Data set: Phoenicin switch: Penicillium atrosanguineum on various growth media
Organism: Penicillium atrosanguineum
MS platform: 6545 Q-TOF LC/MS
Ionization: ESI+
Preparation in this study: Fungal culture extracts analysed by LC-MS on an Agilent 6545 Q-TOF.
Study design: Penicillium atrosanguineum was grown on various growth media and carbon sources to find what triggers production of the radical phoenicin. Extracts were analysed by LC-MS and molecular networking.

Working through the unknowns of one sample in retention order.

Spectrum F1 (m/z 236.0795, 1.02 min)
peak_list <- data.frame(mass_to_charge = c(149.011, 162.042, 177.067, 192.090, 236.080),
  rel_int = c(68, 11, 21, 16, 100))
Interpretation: Tentatively Hercynine, C[N+](C)(C)C(Cc1cnc[nH]1)C(=O)[O-] (C9H15N3O2, [M+K]+). Class: Carboxylic acids and derivatives. This ion alone may not settle the call. Estimated probability 0.63.
Peak formulas, by exact mass: 149.011: C5H6KN2O+; 162.042: C6H9KN3+; 192.090: C8H15KN3+; 236.080: C9H15KN3O2+ (precursor)

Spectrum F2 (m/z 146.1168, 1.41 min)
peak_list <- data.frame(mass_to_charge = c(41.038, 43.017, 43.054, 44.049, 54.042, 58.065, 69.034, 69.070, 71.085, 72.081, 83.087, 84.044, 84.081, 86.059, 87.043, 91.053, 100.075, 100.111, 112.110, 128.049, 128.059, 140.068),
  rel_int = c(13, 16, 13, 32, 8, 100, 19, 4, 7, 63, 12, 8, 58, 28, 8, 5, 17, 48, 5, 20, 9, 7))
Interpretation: Best ion formula, uncertain: C7H16NO2+. Estimated probability 0.80.
Peak formulas, by exact mass: 43.017: C2H3O+; 43.054: C3H7+; 44.049: C2H6N+; 58.065: C3H8N+; 69.034: C4H5O+; 69.070: C5H9+; 71.085: C5H11+; 72.081: C4H10N+; 84.044: C4H6NO+; 84.081: C5H10N+; 86.059: C4H8NO+; 100.075: C5H10NO+; 100.111: C6H14N+

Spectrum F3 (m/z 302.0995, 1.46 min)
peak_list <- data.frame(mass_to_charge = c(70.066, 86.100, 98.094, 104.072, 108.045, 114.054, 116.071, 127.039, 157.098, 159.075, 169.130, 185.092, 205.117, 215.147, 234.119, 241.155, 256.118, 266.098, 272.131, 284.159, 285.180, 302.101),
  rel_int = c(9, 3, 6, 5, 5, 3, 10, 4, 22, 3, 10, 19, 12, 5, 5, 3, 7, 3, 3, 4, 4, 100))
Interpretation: Composition C11H21KNO6+; not identified further. This ion alone may not settle the call.

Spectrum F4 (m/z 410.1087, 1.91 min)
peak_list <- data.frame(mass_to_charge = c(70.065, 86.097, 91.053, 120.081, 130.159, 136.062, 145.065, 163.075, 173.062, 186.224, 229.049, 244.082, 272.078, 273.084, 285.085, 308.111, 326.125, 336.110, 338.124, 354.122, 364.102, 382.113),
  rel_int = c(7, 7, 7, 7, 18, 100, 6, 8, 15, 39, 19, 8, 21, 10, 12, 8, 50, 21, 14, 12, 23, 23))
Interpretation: Losses from the precursor: CO to 382.113, CH2O2 to 364.102. By mass alone: 130.159 C8H20N+, 86.097 C5H12N+, 70.065 C4H8N+.

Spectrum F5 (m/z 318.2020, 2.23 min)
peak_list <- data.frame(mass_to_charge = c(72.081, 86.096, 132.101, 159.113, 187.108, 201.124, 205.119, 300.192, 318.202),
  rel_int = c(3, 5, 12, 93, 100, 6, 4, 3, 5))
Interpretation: Ion C14H28N3O5+, likely [M+H]+ of C14H27N3O5; structure open. Class: Carboxylic acids and derivatives. Estimated probability 0.96.
Candidates for C14H27N3O5 [M+H]+, with the chance of each: 0.25 Ser-Val-Leu, CC(C)CC(NC(=O)C(NC(=O)C(N)CO)C(C)C)C(=O)O; 0.12 Ser-Val-Ile, CCC(C)C(NC(=O)C(NC(=O)C(N)CO)C(C)C)C(=O)O; 0.63 something else
Peak formulas, by exact mass: 86.096: C5H12N+; 132.101: C6H14NO2+; 159.113: C7H15N2O2+; 187.108: C8H15N2O3+; 201.124: C9H17N2O3+; 205.119: C8H17N2O4+; 318.202: C14H28N3O5+ (precursor)

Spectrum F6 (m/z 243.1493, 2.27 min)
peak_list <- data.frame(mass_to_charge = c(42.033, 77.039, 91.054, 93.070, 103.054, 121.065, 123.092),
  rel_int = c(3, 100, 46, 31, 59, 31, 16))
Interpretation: Composition C15H19N2O+; not identified further. A better scan would help confirm this. Estimated probability 0.95.
Peak formulas, by exact mass: 77.039: C6H5+; 91.054: C7H7+; 93.070: C7H9+; 103.054: C8H7+; 121.065: C8H9O+; 123.092: C7H11N2+

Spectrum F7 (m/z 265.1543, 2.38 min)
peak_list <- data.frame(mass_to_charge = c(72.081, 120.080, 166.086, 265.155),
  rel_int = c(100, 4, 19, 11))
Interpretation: Tentatively Valylphenylalanine, CC(C)C(N)C(=O)NC(Cc1ccccc1)C(=O)O or a related isomer (C14H20N2O3, [M+H]+). Class: Carboxylic acids and derivatives. Estimated probability 0.55.
Candidates for C14H20N2O3 [M+H]+, with the chance of each: 0.55 Valylphenylalanine, CC(C)C(N)C(=O)NC(Cc1ccccc1)C(=O)O; 0.45 something else
Peak formulas, by exact mass: 72.081: C4H10N+; 166.086: C9H12NO2+; 265.155: C14H21N2O3+ (precursor)

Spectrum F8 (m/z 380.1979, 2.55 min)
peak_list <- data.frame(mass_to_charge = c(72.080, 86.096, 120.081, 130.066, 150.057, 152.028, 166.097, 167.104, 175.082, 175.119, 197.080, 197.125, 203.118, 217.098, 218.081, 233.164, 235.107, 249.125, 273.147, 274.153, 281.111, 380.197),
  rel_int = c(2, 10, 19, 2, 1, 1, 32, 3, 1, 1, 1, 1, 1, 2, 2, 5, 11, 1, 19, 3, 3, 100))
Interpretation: By mass alone: 166.097 C8H12N3O+, 120.081 C8H10N+, 86.096 C5H12N+, 72.080 C4H10N+. Possible markers: 120.081 (phenylalanine immonium), 86.096 (leucine or isoleucine immonium).

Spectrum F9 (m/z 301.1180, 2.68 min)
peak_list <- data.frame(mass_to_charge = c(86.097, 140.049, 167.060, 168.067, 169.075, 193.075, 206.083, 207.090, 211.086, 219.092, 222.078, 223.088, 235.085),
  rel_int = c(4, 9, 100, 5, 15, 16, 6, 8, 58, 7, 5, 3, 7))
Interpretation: Tentatively 3,4,5-trihydroxy-1-(9H-pyrido[3,4-b]indol-1-yl)pentan-1-one, O=C(CC(O)C(O)CO)c1nccc2c1[nH]c1ccccc12 (C16H16N2O4, [M+H]+). Class: Harmala alkaloids. Estimated probability 0.52.
Candidates for C16H16N2O4 [M+H]+, with the chance of each: 0.52 3,4,5-trihydroxy-1-(9H-pyrido[3,4-b]indol-1-yl)pentan-1-one, O=C(CC(O)C(O)CO)c1nccc2c1[nH]c1ccccc12; 0.48 something else
Peak formulas, by exact mass: 140.049: C10H6N+; 167.060: C11H7N2+; 169.075: C11H9N2+; 193.075: C13H9N2+; 211.086: C13H11N2O+; 219.092: C15H11N2+; 235.085: C15H11N2O+

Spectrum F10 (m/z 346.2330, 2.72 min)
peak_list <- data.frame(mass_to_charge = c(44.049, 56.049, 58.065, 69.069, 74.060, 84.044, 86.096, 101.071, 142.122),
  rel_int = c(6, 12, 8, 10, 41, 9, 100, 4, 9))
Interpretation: Best ion formula, uncertain: C16H32N3O5+. Estimated probability 0.54.
Candidates for C16H31N3O5 [M+H]+, with the chance of each: 0.05 Ile-Ile-Thr, CCC(C)C(N)C(=O)NC(C(=O)NC(C(=O)O)C(C)O)C(C)CC; 0.05 Leu-Thr-Leu, CC(C)CC(N)C(=O)NC(C(=O)NC(CC(C)C)C(=O)O)C(C)O; 0.04 Ile-Thr-Ile, CCC(C)C(N)C(=O)NC(C(=O)NC(C(=O)O)C(C)CC)C(C)O; 0.86 something else
Peak formulas, by exact mass: 44.049: C2H6N+; 56.049: C3H6N+; 58.065: C3H8N+; 69.069: C5H9+; 74.060: C3H8NO+; 84.044: C4H6NO+; 86.096: C5H12N+; 142.122: C8H16NO+

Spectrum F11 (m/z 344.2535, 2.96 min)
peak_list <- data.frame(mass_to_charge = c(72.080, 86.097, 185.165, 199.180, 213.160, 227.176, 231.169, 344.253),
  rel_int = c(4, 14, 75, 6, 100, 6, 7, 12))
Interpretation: Tentatively Ile-Val-Leu, CCC(C)C(N)C(=O)NC(C(=O)NC(CC(C)C)C(=O)O)C(C)C or a related isomer (C17H33N3O4, [M+H]+). Class: Polypeptides. Estimated probability 0.51.
Peak formulas, by exact mass: 86.097: C5H12N+; 185.165: C10H21N2O+; 199.180: C11H23N2O+; 213.160: C11H21N2O2+; 227.176: C12H23N2O2+; 231.169: C11H23N2O3+; 344.253: C17H34N3O4+ (precursor)

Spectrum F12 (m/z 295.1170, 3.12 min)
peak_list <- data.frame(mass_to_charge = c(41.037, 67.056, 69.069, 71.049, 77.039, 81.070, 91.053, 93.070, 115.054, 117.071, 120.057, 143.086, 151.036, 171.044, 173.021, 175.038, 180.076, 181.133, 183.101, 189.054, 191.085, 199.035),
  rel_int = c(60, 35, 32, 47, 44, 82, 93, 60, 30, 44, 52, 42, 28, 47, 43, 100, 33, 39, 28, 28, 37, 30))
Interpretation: Losses from the precursor: C6H12O6 to 115.054. By mass alone: 143.086 C11H11+, 115.054 C9H7+, 93.070 C7H9+, 81.070 C6H9+, 77.039 C6H5+.

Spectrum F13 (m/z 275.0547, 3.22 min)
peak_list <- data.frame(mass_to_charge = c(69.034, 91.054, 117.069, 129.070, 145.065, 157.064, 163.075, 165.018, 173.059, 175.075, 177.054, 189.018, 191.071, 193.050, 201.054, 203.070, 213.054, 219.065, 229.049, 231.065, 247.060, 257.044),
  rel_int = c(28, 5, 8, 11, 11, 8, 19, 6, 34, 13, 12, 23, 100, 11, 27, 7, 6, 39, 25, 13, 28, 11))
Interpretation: Reads as metal adduct ion. Estimated probability 0.63.

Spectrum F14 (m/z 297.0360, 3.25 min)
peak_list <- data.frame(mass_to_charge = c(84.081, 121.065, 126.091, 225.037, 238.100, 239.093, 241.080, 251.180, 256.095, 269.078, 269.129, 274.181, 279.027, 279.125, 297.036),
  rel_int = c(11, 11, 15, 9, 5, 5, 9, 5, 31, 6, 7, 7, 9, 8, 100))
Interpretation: By mass alone: 84.081 C5H10N+. Possible markers: 84.081 (lysine or pipecolate immonium).

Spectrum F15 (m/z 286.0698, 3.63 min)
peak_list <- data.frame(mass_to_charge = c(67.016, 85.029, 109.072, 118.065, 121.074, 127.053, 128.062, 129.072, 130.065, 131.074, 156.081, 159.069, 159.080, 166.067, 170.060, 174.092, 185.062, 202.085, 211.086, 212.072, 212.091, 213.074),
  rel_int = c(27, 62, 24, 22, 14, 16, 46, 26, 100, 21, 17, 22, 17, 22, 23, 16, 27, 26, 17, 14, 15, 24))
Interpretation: Best ion formula, uncertain: C10H13ClN5O3+. A better scan would help confirm this. Estimated probability 0.76.
Peak formulas, by exact mass: 85.029: C4H5O2+; 118.065: C8H8N+; 159.069: C7H12ClN2+; 159.080: C9H9N3+•; 170.060: C8H11ClN2+•; 202.085: C7H13ClN5+; 212.091: C8H12N4O3+•

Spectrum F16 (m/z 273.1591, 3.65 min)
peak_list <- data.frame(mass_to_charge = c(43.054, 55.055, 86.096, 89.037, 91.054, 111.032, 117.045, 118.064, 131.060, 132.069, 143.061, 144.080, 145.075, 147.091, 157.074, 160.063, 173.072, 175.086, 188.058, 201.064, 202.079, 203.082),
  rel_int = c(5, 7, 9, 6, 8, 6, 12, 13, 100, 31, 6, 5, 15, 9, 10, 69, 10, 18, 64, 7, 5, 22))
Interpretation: Best ion formula, uncertain: C16H21N2O2+. Estimated probability 0.68.
Peak formulas, by exact mass: 43.054: C3H7+; 86.096: C5H12N+; 91.054: C7H7+; 117.045: C7H5N2+; 118.064: C8H8N+; 131.060: C8H7N2+; 132.069: C8H8N2+•; 144.080: C10H10N+; 147.091: C9H11N2+; 160.063: C9H8N2O+•; 175.086: C10H11N2O+; 188.058: C10H8N2O2+•; 203.082: C11H11N2O2+

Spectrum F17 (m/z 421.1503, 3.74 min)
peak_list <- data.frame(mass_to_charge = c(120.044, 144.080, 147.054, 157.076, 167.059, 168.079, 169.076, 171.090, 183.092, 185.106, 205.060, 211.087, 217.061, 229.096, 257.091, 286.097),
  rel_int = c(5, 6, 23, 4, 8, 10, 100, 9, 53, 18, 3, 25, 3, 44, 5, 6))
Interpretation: [M+H]+ of C22H20N4O5, probably Fumigatoside F, CC1NC2N(C1=O)c1ccccc1C2(O)CC(C(=O)O)n1cnc2ccccc2c1=O. Estimated probability 0.75.
Candidates for C22H20N4O5 [M+H]+, with the chance of each: 0.75 Fumigatoside F, CC1NC2N(C1=O)c1ccccc1C2(O)CC(C(=O)O)n1cnc2ccccc2c1=O; 0.25 something else
Peak formulas, by exact mass: 120.044: C7H6NO+; 144.080: C10H10N+; 147.054: C8H7N2O+; 169.076: C11H9N2+; 183.092: C12H11N2+; 229.096: C13H13N2O2+; 257.091: C14H13N2O3+; 286.097: C18H12N3O+

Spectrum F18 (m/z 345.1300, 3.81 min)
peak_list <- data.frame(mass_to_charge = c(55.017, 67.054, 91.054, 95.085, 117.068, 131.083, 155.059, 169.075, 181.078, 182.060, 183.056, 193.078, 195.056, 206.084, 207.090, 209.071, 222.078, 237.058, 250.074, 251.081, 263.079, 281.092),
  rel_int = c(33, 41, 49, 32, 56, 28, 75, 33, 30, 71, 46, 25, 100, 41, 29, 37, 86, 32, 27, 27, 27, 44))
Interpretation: By mass alone: 95.085 C7H11+, 91.054 C7H7+, 67.054 C5H7+. Possible markers: 91.054 (benzyl or tropylium).

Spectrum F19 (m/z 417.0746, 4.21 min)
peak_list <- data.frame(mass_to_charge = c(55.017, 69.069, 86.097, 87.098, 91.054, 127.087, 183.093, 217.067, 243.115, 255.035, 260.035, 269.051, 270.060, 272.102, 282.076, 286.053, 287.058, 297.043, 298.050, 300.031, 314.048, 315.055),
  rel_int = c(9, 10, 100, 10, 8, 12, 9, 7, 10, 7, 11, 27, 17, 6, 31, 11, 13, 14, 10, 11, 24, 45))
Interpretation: By mass alone: 91.054 C7H7+, 86.097 C5H12N+, 69.069 C5H9+. Possible markers: 86.097 (leucine or isoleucine immonium).

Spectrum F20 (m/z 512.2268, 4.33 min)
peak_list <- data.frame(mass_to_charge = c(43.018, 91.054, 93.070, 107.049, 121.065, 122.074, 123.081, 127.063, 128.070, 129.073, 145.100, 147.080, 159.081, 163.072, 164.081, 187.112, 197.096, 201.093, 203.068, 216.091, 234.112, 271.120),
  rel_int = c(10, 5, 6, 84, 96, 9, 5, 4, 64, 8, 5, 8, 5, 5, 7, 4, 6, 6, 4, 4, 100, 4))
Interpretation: Best ion formula, uncertain: C28H34NO8+. Estimated probability 0.57.
Peak formulas, by exact mass: 43.018: C2H3O+; 91.054: C7H7+; 93.070: C7H9+; 107.049: C7H7O+; 121.065: C8H9O+; 123.081: C8H11O+; 128.070: C6H10NO2+; 147.080: C10H11O+; 159.081: C11H11O+; 187.112: C13H15O+; 197.096: C14H13O+; 234.112: C13H16NO3+

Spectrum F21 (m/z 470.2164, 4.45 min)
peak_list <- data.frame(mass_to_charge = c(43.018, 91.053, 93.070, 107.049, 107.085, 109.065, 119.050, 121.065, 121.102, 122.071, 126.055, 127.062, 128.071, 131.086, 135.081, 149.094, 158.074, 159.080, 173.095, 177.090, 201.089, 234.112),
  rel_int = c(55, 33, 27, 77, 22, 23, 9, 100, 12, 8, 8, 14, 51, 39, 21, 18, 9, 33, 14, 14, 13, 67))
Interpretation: Best ion formula, uncertain: C26H32NO7+. Estimated probability 0.59.
Peak formulas, by exact mass: 43.018: C2H3O+; 91.053: C7H7+; 93.070: C7H9+; 107.049: C7H7O+; 107.085: C8H11+; 109.065: C7H9O+; 119.050: C8H7O+; 121.065: C8H9O+; 121.102: C9H13+; 131.086: C10H11+; 135.081: C9H11O+; 159.080: C11H11O+; 177.090: C11H13O2+; 234.112: C13H16NO3+

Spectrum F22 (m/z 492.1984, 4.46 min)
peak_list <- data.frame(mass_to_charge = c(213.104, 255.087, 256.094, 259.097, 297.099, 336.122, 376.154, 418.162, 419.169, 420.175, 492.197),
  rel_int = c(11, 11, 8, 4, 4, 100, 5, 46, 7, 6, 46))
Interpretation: Best ion formula, uncertain: C26H31NNaO7+. This ion alone may not settle the call. Estimated probability 0.76.
Peak formulas, by exact mass: 255.087: C12H15O6+; 256.094: C13H15NNaO3+; 259.097: C15H15O4+; 376.154: C23H22NO4+; 418.162: C23H25NNaO5+; 492.197: C26H31NNaO7+ (precursor)
